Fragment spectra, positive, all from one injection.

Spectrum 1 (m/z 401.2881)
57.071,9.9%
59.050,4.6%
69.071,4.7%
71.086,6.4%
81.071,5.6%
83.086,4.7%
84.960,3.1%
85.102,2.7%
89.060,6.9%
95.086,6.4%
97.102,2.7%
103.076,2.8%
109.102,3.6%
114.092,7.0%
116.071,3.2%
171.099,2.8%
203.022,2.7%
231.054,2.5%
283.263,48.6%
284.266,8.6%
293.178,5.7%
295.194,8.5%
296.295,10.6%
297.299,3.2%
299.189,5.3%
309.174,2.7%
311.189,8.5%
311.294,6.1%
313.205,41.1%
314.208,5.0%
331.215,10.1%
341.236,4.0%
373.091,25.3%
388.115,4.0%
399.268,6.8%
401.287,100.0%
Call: Low-mass fragments fit 116.071 C5H10NO2+, 114.092 C6H12NO+, 109.102 C8H13+, 103.076 C5H11O2+, 97.102 C7H13+, 95.086 C7H11+, 89.060 C4H9O2+, 85.102 C6H13+, 83.086 C6H11+, 81.071 C6H9+, 71.086 C5H11+, 69.071 C5H9+, 59.050 C3H7O+, 57.071 C4H9+. No formula scored well. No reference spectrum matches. Retention time: 27.0 min.

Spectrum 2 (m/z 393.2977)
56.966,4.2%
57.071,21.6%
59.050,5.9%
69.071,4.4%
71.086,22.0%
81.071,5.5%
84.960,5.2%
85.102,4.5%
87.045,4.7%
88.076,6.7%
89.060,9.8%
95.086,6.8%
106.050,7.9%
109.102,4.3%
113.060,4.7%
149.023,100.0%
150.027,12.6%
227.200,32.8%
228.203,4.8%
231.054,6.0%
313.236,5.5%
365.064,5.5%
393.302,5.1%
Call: Low-mass fragments fit 106.050 C3H8NO3+, 95.086 C7H11+, 89.060 C4H9O2+, 88.076 C4H10NO+, 81.071 C6H9+, 71.086 C5H11+, 59.050 C3H7O+. No formula scored well. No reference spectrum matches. Retention time: 27.0 min.

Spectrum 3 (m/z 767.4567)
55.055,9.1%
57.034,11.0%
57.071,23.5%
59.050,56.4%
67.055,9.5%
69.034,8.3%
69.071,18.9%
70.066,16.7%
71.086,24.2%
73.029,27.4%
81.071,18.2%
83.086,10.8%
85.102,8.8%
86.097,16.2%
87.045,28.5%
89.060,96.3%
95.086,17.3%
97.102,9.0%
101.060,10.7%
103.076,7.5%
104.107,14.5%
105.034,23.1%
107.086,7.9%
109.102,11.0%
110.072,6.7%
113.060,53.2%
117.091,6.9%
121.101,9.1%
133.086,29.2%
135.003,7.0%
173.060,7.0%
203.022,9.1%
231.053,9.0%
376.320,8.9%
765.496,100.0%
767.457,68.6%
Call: Low-mass fragments fit 121.101 C9H13+, 117.091 C6H13O2+, 113.060 C6H9O2+, 110.072 C5H8N3+, 109.102 C8H13+, 107.086 C8H11+, 104.107 C5H14NO+, 103.076 C5H11O2+, 101.060 C5H9O2+, 97.102 C7H13+, 95.086 C7H11+, 89.060 C4H9O2+, 87.045 C4H7O2+, 86.097 C5H12N+, 85.102 C6H13+, 83.086 C6H11+, 81.071 C6H9+, 73.029 C3H5O2+, 71.086 C5H11+, 70.066 C4H8N+, 69.071 C5H9+, 69.034 C4H5O+, 67.055 C5H7+, 59.050 C3H7O+, 57.071 C4H9+. Often a marker: 89.060 (polyethylene glycol unit), 86.097 (leucine or isoleucine immonium), 70.066 (proline immonium); isomers are possible. No formula scored well. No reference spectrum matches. Retention time: 27.0 min.

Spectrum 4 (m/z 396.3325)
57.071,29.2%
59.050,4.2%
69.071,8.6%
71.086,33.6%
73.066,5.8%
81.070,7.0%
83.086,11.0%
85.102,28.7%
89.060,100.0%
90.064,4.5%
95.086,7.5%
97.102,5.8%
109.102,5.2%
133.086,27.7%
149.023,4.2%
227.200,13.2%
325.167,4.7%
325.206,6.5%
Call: Low-mass fragments fit 109.102 C8H13+, 97.102 C7H13+, 95.086 C7H11+, 89.060 C4H9O2+, 85.102 C6H13+, 83.086 C6H11+, 81.070 C6H9+, 73.066 C4H9O+, 71.086 C5H11+, 69.071 C5H9+, 57.071 C4H9+. Often a marker: 89.060 (polyethylene glycol unit); isomers are possible. No formula scored well. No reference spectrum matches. Retention time: 27.0 min.

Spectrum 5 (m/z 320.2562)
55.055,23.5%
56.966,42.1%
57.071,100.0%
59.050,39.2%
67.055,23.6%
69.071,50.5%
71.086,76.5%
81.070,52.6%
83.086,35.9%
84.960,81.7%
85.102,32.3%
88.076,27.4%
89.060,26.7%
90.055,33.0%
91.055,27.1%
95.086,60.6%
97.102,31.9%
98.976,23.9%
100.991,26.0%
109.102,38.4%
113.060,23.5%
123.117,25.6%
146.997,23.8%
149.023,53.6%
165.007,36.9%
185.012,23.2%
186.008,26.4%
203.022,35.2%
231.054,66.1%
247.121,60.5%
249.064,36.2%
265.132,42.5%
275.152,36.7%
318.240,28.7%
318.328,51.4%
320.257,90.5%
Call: Low-mass fragments fit 123.117 C9H15+, 113.060 C6H9O2+, 109.102 C8H13+, 97.102 C7H13+, 95.086 C7H11+, 91.055 C7H7+, 90.055 C3H8NO2+, 89.060 C4H9O2+, 88.076 C4H10NO+, 85.102 C6H13+, 83.086 C6H11+, 81.070 C6H9+, 71.086 C5H11+, 69.071 C5H9+, 67.055 C5H7+, 59.050 C3H7O+, 57.071 C4H9+. Often a marker: 91.055 (benzyl or tropylium), 89.060 (polyethylene glycol unit); isomers are possible. No formula scored well. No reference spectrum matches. Retention time: 27.0 min.

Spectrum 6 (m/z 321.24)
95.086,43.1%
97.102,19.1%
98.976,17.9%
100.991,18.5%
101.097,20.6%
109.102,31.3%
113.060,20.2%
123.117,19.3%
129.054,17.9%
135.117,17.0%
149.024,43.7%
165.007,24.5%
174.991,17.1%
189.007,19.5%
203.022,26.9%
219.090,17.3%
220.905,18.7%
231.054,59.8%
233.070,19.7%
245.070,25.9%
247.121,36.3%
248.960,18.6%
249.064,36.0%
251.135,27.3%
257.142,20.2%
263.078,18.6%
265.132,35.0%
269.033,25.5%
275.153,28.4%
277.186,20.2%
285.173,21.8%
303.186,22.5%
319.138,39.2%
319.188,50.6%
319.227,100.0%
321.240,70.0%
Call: Low-mass fragments fit 123.117 C9H15+, 113.060 C6H9O2+, 109.102 C8H13+, 101.097 C6H13O+, 97.102 C7H13+, 95.086 C7H11+. No formula scored well. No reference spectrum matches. Retention time: 27.0 min.

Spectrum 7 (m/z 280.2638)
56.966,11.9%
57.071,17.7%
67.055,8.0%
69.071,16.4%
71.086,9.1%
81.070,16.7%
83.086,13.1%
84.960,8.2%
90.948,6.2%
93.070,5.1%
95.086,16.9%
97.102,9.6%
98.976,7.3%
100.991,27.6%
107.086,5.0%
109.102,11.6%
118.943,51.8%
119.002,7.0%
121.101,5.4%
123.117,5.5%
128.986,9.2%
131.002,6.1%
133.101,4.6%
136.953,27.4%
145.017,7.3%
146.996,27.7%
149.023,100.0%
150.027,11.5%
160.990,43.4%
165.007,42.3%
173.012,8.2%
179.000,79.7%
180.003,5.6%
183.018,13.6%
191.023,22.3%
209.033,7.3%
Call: Low-mass fragments fit 123.117 C9H15+, 121.101 C9H13+, 109.102 C8H13+, 107.086 C8H11+, 97.102 C7H13+, 95.086 C7H11+, 93.070 C7H9+, 83.086 C6H11+, 81.070 C6H9+, 71.086 C5H11+, 69.071 C5H9+, 67.055 C5H7+, 57.071 C4H9+. No formula scored well. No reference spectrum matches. Retention time: 27.0 min.

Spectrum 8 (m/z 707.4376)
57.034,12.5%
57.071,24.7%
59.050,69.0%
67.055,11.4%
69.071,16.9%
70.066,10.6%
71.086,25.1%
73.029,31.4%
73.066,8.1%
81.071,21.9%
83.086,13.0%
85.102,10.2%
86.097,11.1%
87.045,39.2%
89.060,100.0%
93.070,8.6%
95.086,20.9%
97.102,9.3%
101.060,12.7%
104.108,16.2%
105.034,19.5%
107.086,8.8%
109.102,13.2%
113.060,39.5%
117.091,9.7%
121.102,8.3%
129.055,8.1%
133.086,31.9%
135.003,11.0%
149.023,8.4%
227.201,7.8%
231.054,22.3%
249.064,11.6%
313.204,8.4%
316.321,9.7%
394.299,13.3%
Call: Low-mass fragments fit 133.086 C6H13O3+, 129.055 C6H9O3+, 121.102 C9H13+, 117.091 C6H13O2+, 113.060 C6H9O2+, 109.102 C8H13+, 107.086 C8H11+, 104.108 C5H14NO+, 101.060 C5H9O2+, 97.102 C7H13+, 95.086 C7H11+, 93.070 C7H9+, 89.060 C4H9O2+, 87.045 C4H7O2+, 86.097 C5H12N+, 85.102 C6H13+, 83.086 C6H11+, 81.071 C6H9+, 73.066 C4H9O+, 73.029 C3H5O2+, 71.086 C5H11+, 70.066 C4H8N+, 69.071 C5H9+, 67.055 C5H7+, 59.050 C3H7O+, 57.034 C3H5O+. Often a marker: 133.086 (polyethylene glycol unit), 104.108 (choline), 89.060 (polyethylene glycol unit); isomers are possible. No formula scored well. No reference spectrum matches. Retention time: 27.1 min.

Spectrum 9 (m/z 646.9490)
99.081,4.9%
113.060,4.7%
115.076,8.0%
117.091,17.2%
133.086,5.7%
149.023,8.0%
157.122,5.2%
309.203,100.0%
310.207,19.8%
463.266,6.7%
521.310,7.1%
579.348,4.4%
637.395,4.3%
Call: Low-mass fragments fit 133.086 C6H13O3+, 117.091 C6H13O2+, 115.076 C6H11O2+. No formula scored well. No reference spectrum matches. Retention time: 27.1 min.

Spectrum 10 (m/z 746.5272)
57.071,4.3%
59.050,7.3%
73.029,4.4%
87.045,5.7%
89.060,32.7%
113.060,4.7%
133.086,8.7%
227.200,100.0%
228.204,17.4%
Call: Low-mass fragments fit 89.060 C4H9O2+, 87.045 C4H7O2+, 59.050 C3H7O+. Often a marker: 89.060 (polyethylene glycol unit); isomers are possible. No formula scored well. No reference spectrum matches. Retention time: 27.0 min.

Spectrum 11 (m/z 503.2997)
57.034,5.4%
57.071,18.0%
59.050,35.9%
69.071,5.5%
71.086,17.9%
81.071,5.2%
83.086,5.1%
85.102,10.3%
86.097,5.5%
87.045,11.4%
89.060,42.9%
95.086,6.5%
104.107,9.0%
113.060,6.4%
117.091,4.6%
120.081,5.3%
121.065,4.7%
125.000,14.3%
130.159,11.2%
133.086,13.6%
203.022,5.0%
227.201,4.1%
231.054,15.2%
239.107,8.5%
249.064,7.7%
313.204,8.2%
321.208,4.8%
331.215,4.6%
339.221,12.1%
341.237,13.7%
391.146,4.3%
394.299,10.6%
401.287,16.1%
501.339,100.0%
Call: Low-mass fragments fit 133.086 C6H13O3+, 130.159 C8H20N+, 120.081 C8H10N+, 113.060 C6H9O2+, 104.107 C5H14NO+, 95.086 C7H11+, 89.060 C4H9O2+, 87.045 C4H7O2+, 86.097 C5H12N+, 85.102 C6H13+, 83.086 C6H11+, 81.071 C6H9+, 71.086 C5H11+, 69.071 C5H9+, 59.050 C3H7O+, 57.071 C4H9+, 57.034 C3H5O+. Often a marker: 89.060 (polyethylene glycol unit); isomers are possible. No formula scored well. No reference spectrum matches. Retention time: 27.0 min.

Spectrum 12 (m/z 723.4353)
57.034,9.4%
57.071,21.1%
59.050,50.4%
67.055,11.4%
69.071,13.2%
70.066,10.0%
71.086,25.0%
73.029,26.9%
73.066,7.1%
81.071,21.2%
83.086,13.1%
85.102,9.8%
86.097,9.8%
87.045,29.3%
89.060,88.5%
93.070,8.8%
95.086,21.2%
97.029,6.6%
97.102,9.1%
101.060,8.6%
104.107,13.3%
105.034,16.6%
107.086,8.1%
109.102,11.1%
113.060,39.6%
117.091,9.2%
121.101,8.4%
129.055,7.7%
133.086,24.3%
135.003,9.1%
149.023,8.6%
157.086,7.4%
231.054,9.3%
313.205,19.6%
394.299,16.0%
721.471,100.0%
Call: Low-mass fragments fit 133.086 C6H13O3+, 129.055 C6H9O3+, 121.101 C9H13+, 117.091 C6H13O2+, 113.060 C6H9O2+, 109.102 C8H13+, 107.086 C8H11+, 104.107 C5H14NO+, 101.060 C5H9O2+, 97.102 C7H13+, 97.029 C5H5O2+, 95.086 C7H11+, 93.070 C7H9+, 89.060 C4H9O2+, 87.045 C4H7O2+, 86.097 C5H12N+, 85.102 C6H13+, 83.086 C6H11+, 81.071 C6H9+, 73.066 C4H9O+, 73.029 C3H5O2+, 71.086 C5H11+, 70.066 C4H8N+, 69.071 C5H9+, 67.055 C5H7+, 59.050 C3H7O+. Often a marker: 133.086 (polyethylene glycol unit), 89.060 (polyethylene glycol unit); isomers are possible. No formula scored well. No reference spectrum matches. Retention time: 27.0 min.

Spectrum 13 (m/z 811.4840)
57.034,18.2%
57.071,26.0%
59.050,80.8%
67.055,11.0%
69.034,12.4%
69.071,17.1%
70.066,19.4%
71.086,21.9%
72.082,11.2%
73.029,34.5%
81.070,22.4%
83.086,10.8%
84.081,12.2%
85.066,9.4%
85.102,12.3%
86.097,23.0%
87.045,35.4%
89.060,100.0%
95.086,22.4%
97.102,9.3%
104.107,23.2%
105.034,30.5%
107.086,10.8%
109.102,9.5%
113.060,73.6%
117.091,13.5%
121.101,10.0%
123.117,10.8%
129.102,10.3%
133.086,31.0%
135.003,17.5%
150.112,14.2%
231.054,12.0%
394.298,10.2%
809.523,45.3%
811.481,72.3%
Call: Low-mass fragments fit 133.086 C6H13O3+, 123.117 C9H15+, 121.101 C9H13+, 117.091 C6H13O2+, 113.060 C6H9O2+, 109.102 C8H13+, 107.086 C8H11+, 104.107 C5H14NO+, 97.102 C7H13+, 95.086 C7H11+, 89.060 C4H9O2+, 87.045 C4H7O2+, 86.097 C5H12N+, 85.102 C6H13+, 85.066 C5H9O+, 84.081 C5H10N+, 83.086 C6H11+, 81.070 C6H9+, 73.029 C3H5O2+, 72.082 C4H10N+, 71.086 C5H11+, 70.066 C4H8N+, 69.071 C5H9+, 69.034 C4H5O+, 67.055 C5H7+, 59.050 C3H7O+, 57.071 C4H9+, 57.034 C3H5O+. Often a marker: 133.086 (polyethylene glycol unit), 104.107 (choline), 89.060 (polyethylene glycol unit); isomers are possible. No formula scored well. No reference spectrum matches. Retention time: 26.9 min.

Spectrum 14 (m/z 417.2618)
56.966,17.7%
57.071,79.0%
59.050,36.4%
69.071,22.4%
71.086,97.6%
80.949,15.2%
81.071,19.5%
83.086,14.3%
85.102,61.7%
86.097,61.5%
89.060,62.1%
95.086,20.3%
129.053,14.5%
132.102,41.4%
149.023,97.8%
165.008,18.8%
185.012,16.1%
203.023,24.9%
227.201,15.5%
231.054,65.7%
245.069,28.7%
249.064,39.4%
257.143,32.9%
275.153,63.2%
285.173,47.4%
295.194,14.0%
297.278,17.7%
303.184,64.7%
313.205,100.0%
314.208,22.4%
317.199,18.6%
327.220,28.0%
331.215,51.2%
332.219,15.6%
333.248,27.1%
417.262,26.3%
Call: Low-mass fragments fit 132.102 C6H14NO2+, 95.086 C7H11+, 89.060 C4H9O2+, 86.097 C5H12N+, 85.102 C6H13+, 83.086 C6H11+, 81.071 C6H9+, 71.086 C5H11+, 69.071 C5H9+. Often a marker: 89.060 (polyethylene glycol unit), 86.097 (leucine or isoleucine immonium); isomers are possible. No formula scored well. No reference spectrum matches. Retention time: 27.0 min.

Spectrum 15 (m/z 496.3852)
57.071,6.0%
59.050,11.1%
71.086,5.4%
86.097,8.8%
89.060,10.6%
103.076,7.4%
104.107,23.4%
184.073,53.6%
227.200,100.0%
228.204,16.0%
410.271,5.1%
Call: Low-mass fragments fit 104.107 C5H14NO+, 103.076 C5H11O2+, 89.060 C4H9O2+, 86.097 C5H12N+, 71.086 C5H11+, 59.050 C3H7O+, 57.071 C4H9+. Often a marker: 104.107 (choline); isomers are possible. No formula scored well. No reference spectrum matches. Retention time: 26.9 min.

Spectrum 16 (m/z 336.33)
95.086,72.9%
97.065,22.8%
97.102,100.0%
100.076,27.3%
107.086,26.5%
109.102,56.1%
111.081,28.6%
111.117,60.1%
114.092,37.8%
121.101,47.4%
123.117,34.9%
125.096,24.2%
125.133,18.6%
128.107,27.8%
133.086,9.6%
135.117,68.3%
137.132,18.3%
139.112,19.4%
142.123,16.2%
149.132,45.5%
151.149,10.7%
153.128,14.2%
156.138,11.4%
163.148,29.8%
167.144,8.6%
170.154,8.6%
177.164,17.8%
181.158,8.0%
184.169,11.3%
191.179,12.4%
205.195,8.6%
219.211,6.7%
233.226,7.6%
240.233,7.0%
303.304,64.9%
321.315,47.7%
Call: Low-mass fragments fit 135.117 C10H15+, 133.086 C6H13O3+, 128.107 C7H14NO+, 125.133 C9H17+, 125.096 C8H13O+, 123.117 C9H15+, 121.101 C9H13+, 114.092 C6H12NO+, 111.117 C8H15+, 111.081 C7H11O+, 109.102 C8H13+, 107.086 C8H11+, 100.076 C5H10NO+, 97.102 C7H13+, 97.065 C6H9O+, 95.086 C7H11+. No formula scored well. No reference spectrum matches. Retention time: 27.0 min.

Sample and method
Species: Theonella swinhoei
Acquired on: Q Exactive
Preparation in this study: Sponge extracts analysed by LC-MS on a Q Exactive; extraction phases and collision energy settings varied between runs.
Dataset: Theonella swinhoei (white chemotype)
MassIVE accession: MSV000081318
